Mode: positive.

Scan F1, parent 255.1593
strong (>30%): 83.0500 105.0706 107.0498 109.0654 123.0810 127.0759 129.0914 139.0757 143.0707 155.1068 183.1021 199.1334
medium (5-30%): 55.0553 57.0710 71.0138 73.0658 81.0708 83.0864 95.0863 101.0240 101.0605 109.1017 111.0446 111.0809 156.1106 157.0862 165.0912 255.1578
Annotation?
Best ion formula, uncertain: C14H23O4+. RT 8.6 min.

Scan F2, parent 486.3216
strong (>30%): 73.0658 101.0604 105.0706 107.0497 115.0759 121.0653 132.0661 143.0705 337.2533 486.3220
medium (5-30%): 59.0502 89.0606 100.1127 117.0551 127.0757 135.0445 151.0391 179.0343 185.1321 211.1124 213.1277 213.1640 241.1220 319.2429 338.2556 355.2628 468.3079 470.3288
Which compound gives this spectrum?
Best ion formula, uncertain: C29H44NO5+. RT 8.6 min.

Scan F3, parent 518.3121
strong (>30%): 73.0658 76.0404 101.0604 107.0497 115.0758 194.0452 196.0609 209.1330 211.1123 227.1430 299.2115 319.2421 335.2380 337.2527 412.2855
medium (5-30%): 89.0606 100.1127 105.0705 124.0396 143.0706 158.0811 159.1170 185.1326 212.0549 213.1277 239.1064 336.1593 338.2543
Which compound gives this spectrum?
Best ion formula, uncertain: C29H44NO7+. RT 8.7 min.

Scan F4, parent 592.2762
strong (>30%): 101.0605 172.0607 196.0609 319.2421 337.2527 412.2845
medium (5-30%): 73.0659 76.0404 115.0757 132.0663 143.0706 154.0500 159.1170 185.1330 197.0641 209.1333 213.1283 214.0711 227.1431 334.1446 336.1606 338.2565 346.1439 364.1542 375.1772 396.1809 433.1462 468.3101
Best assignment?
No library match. Tentative formulas, best first: C30H42NO11+ 0.19. Low-mass fragments fit 159.1170 C12H15+, 132.0663 C5H10NO3+, 101.0605 C5H9O2+. RT 8.6 min.

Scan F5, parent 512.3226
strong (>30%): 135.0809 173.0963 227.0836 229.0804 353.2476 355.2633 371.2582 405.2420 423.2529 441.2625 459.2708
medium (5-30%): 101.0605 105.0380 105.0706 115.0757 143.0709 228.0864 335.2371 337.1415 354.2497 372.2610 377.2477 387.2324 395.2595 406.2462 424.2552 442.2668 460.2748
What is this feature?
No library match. No confident formula. Low-mass fragments fit 105.0706 C8H9+, 101.0605 C5H9O2+. RT 8.6 min.

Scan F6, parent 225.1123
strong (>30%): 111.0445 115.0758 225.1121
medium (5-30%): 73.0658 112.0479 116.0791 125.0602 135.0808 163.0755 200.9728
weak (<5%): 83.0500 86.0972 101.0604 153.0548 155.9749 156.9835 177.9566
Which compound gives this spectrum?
Likely formula C12H16O4 ([M+H]+, ion C12H17O4+). RT 8.6 min.

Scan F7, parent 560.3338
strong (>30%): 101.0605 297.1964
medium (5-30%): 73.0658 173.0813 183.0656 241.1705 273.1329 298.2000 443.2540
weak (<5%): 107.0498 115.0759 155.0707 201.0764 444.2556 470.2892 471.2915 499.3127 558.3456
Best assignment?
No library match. No confident formula. Low-mass fragments fit 101.0605 C5H9O2+, 73.0658 C4H9O+. RT 8.7 min.

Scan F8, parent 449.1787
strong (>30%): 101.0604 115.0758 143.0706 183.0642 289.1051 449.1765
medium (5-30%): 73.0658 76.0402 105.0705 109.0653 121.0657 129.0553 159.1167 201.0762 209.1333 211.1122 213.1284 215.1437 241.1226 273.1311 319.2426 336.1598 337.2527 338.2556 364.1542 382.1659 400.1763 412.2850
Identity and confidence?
Likely formula C21H30O9 ([M+Na]+, ion C21H30NaO9+). This scan alone may not settle the call. RT 8.6 min.

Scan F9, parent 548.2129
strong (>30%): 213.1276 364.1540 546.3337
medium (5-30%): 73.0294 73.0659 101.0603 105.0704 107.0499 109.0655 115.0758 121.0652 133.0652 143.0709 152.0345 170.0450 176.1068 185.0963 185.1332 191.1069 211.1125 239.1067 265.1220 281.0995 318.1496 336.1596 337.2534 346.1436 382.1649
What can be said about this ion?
Likely formula C27H33NO11 ([M+H]+, ion C27H34NO11+). This scan alone may not settle the call. RT 8.7 min.

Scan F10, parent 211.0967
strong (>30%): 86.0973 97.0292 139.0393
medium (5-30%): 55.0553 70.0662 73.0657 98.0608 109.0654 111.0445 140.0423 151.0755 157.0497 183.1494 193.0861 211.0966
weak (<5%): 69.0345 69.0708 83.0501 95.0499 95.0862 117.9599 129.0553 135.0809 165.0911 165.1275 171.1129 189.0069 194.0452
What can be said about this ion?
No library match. No confident formula. Neutral losses: H2O to 193.0861. Low-mass fragments fit 97.0292 C5H5O2+, 73.0657 C4H9O+, 70.0662 C4H8N+. Commonly read as 70.0662 (proline immonium), though other structures fit. RT 8.6 min.

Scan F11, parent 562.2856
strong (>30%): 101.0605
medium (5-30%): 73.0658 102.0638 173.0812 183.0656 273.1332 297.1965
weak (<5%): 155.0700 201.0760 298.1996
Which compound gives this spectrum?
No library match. No confident formula. Low-mass fragments fit 101.0605 C5H9O2+, 73.0658 C4H9O+. RT 8.7 min.

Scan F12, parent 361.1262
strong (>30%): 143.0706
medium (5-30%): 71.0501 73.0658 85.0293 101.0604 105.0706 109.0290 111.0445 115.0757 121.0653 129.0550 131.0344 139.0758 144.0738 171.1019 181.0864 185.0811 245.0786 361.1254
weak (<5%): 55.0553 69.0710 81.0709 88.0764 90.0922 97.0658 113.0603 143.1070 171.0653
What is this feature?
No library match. Tentative formulas, best first: C19H21O7+ 0.15; C12H26O10P+ 0.09. Low-mass fragments fit 105.0706 C8H9+, 101.0604 C5H9O2+, 73.0658 C4H9O+. RT 8.6 min.

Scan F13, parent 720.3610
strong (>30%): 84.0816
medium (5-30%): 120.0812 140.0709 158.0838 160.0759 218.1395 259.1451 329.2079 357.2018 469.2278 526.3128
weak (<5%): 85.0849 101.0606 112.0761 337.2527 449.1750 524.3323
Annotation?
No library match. No confident formula. Low-mass fragments fit 120.0812 C8H10N+, 84.0816 C5H10N+. Commonly read as 84.0816 (lysine or pipecolate immonium), though other structures fit. RT 8.6 min.

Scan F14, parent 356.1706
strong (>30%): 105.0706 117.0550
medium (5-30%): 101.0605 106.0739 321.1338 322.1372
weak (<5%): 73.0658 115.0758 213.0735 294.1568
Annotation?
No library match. Tentative formulas, best first: C17H26NO7+ 0.54. Top candidate: [M+NH4]+ of C17H22O7. Neutral losses: H2O + NH3 to 321.1338. Low-mass fragments fit 117.0550 C5H9O3+, 105.0706 C8H9+, 101.0605 C5H9O2+. RT 8.6 min.

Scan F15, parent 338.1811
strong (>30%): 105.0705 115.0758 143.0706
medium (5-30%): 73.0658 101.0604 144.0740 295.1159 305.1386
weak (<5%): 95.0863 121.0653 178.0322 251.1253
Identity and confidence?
Best ion formula, uncertain: C14H28NO8+. This ion alone may not settle the call. RT 8.7 min.

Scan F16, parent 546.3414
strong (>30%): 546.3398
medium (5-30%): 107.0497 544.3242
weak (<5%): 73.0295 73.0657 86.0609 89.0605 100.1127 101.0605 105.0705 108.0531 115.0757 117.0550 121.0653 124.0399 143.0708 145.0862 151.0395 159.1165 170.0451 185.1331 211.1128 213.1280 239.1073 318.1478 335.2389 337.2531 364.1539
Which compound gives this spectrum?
Likely formula C29H49NO7 ([M+Na]+, ion C29H49NNaO7+). Class: Steroids and steroid derivatives. This ion alone may not settle the call. RT 8.6 min.

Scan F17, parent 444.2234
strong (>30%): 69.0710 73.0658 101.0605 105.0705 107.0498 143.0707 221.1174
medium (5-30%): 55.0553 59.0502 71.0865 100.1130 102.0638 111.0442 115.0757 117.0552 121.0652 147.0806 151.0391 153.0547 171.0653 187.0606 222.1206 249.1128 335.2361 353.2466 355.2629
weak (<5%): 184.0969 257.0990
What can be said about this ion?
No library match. Tentative formulas, best first: C21H34NO9+ 0.57. Low-mass fragments fit 105.0705 C8H9+, 101.0605 C5H9O2+, 69.0710 C5H9+. RT 8.5 min.

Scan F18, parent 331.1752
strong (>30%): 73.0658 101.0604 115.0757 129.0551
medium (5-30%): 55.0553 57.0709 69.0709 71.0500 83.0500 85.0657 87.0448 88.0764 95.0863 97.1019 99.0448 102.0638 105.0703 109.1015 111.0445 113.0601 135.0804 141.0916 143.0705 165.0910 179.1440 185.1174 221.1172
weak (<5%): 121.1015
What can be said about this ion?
Best ion formula, uncertain: C16H27O7+. This ion alone may not settle the call. RT 8.7 min.

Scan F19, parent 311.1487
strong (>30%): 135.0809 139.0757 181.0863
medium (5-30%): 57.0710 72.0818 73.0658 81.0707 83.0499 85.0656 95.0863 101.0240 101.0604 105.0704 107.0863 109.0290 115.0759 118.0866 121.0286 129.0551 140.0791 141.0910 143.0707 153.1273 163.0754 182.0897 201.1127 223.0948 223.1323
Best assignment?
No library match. No confident formula. Low-mass fragments fit 101.0604 C5H9O2+, 85.0656 C5H9O+, 57.0710 C4H9+. RT 8.7 min.

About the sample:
Sample origin: Fusarium fujikuroi
Instrument: Q Exactive
Study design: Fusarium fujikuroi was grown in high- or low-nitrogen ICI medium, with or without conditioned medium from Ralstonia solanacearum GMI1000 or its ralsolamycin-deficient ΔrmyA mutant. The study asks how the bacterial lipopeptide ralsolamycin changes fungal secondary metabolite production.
Material: culture extract
Treatment: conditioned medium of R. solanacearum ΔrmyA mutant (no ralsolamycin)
Medium: high-nitrogen ICI medium (60 mM NH4NO3)
Dataset: Fusarium
